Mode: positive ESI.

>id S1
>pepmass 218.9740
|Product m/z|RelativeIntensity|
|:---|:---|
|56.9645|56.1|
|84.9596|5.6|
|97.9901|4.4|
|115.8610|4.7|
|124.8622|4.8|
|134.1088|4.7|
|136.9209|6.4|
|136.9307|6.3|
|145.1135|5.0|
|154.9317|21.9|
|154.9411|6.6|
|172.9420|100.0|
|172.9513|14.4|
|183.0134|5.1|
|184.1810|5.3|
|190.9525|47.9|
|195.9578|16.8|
Reads as inorganic or metal-containing ion. (p = 0.80). It comes off at 846 s. CE 35.

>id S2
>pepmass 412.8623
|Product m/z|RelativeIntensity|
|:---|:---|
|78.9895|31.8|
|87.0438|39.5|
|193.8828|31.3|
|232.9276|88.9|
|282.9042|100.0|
Reads as inorganic or metal-containing ion. (p = 0.65). It comes off at 848 s. CE 35.

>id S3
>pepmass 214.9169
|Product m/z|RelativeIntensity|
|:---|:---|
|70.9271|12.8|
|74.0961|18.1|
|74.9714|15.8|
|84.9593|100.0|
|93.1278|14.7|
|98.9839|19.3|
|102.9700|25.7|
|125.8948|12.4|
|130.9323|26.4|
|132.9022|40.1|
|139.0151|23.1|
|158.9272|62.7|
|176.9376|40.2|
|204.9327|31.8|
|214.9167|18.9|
Reads as inorganic or metal-containing ion. (p = 0.80). It comes off at 845 s. CE 35.

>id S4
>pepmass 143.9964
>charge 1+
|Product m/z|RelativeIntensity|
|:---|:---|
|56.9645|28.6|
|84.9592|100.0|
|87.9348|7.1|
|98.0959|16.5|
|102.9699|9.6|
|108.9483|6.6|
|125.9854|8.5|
Reads as inorganic or metal-containing ion. (p = 0.80). It comes off at 846 s. CE 35.

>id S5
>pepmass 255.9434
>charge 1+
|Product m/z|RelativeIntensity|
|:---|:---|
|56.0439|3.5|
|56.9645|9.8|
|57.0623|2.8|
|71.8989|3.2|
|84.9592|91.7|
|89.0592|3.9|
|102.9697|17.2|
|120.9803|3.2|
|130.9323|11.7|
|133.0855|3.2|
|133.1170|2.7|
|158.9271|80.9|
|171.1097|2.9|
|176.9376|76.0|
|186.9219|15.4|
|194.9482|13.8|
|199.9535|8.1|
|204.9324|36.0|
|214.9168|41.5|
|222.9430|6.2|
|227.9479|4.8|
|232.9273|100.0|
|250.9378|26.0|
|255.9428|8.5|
Reads as inorganic or metal-containing ion. (p = 0.80). It comes off at 847 s. CE 35.

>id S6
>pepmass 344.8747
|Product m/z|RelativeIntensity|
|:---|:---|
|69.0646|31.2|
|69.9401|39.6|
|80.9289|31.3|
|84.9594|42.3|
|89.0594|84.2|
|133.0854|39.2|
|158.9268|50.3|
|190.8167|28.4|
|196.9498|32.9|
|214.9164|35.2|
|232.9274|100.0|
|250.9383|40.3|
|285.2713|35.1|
Reads as inorganic or metal-containing ion. (p = 0.80). It comes off at 847 s. CE 35.

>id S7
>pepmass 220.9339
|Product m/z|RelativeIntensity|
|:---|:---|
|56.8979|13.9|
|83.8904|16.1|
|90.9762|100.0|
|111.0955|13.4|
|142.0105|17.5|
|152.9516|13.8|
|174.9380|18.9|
Reads as inorganic or metal-containing ion. (p = 0.65). It comes off at 848 s. CE 35.

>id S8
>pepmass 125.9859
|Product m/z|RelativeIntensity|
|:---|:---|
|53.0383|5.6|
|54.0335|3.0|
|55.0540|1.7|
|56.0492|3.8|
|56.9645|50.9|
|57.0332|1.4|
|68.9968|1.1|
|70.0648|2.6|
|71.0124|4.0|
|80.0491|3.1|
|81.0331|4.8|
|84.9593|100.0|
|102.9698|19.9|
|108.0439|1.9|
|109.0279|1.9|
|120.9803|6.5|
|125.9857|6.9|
Likely calcium adduct ion: CaC3H4NO2+. (p = 0.65). It comes off at 846 s. CE 35.

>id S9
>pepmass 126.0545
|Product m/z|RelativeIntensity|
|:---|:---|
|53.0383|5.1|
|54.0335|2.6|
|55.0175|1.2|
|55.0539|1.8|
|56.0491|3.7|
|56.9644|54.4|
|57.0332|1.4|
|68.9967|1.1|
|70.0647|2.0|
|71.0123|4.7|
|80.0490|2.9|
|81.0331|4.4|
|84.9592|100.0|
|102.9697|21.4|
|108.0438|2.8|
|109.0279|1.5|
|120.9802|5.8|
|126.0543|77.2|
Ion formula C6H8NO2+; adduct and structure open. Some main peaks are unassigned, so the spectrum may be mixed. The spectrum may be mixed. It comes off at 847 s. CE 35.

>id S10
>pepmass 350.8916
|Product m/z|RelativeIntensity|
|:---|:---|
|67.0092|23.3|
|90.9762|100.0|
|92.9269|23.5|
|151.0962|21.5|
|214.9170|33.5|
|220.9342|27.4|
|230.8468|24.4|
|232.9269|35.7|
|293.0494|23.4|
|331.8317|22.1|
Reads as inorganic or metal-containing ion. (p = 0.65). It comes off at 845 s. CE 35.

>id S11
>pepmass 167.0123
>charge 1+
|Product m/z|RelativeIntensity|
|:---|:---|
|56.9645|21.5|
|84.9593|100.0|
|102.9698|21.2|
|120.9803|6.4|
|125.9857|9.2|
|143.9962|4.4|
Reads as inorganic or metal-containing ion. (p = 0.80). It comes off at 845 s. CE 35.

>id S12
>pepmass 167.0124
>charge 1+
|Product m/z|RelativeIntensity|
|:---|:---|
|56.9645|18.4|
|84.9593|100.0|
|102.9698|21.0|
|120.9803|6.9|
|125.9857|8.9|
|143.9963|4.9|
Reads as inorganic or metal-containing ion. (p = 0.80). It comes off at 848 s. CE 35.

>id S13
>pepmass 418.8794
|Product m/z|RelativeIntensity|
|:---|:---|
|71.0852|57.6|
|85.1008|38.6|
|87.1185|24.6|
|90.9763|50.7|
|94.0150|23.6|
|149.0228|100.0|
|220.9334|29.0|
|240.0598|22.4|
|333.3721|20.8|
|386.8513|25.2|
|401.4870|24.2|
Reads as inorganic or metal-containing ion. A better scan would help confirm this. (p = 0.78). It comes off at 847 s. CE 35.

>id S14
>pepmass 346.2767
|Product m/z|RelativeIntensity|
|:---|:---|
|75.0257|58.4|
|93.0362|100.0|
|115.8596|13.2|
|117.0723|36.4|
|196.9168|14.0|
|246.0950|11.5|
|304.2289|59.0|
Precursor loses C3H6 to 304.2289. Candidate ion formulas, none certain: C19H40NO2S+ (score 0.20, explains 74%). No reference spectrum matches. It comes off at 848 s. CE 35.

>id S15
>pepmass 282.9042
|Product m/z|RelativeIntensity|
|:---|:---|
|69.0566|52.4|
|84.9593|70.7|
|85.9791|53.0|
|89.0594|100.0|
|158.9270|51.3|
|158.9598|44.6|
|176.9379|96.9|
Reads as inorganic or metal-containing ion. (p = 0.65). It comes off at 848 s. CE 35.

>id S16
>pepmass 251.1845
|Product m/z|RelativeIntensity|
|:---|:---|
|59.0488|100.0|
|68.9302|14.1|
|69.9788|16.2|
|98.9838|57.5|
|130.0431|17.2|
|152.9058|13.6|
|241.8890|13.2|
Ion formula C12H27O5+; adduct and structure open. A better scan would help confirm this. Some main peaks are unassigned, so the spectrum may be mixed. The spectrum may be mixed. It comes off at 848 s. CE 35.

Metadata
Species: Homo sapiens
MS platform: Obitrap ID-X Tribrid
Sample metadata: clinical group: deceased body donor; time: 2-10 days (fresh, pre-placement); method: HILIC, positive ESI, metabolomics; decomposition stage: Fresh; material: tibial bone
Title: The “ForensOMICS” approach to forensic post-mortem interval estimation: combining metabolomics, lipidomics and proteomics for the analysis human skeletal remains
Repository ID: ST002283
